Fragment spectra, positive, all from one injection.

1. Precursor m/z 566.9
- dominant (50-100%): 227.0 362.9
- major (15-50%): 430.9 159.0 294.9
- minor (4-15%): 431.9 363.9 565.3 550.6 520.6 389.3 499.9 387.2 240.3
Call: Likely inorganic or metal-containing ion. tR 713 s.

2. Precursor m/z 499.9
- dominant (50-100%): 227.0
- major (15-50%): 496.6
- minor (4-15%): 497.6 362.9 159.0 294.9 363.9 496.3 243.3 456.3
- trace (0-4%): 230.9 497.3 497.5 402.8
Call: Likely inorganic or metal-containing ion. tR 726 s.

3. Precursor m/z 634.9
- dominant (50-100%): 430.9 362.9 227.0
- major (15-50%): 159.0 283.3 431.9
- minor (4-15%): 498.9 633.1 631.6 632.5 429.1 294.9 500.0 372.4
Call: Likely inorganic or metal-containing ion. tR 678 s.

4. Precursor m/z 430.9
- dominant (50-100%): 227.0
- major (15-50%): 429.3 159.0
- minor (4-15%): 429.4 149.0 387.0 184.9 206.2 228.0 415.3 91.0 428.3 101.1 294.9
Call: Likely inorganic or metal-containing ion. A better scan would help confirm this. tR 647 s.

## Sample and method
Organism: Cyanobacteria
MS platform: maXis
Study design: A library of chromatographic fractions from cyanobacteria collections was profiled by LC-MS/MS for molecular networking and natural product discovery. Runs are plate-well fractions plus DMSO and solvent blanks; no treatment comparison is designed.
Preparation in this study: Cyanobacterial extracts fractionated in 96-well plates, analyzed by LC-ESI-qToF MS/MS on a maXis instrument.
Sample: method: LC-ESI-qToF MS/MS, maXis
Title: Cyanobacteria
